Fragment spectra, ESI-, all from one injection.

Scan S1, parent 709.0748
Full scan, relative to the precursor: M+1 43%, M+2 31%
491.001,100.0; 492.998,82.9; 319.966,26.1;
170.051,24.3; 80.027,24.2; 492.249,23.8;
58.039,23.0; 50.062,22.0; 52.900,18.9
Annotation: Candidate ion formulas, none certain: C36H22O14P- (65% of fragment height). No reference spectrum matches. Observed at 166 s.

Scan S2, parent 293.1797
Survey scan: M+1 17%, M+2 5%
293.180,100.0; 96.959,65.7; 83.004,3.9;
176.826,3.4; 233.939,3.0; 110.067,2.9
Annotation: C14H29O4S-; most likely C14H30O4S as [M-H]-. No structure assigned. Observed at 109 s.

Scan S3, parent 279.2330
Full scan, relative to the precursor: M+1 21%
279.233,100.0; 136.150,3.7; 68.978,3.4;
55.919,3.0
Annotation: Tentative composition C18H31O2-. Observed at 135 s.

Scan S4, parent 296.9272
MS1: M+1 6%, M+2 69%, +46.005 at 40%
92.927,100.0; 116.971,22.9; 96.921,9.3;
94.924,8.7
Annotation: Reads as inorganic or metal-containing ion. Observed at 19 s.

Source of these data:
Sample origin: Homo sapiens
Acquired on: Thermo Scientific Q Exactive Orbitrap
Treatment: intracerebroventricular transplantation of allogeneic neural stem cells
Method: lipidomics negative mode
Clinical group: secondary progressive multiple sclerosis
Material: cerebrospinal fluid
Time: 12 months after transplantation
Sample: time group: FU12
Data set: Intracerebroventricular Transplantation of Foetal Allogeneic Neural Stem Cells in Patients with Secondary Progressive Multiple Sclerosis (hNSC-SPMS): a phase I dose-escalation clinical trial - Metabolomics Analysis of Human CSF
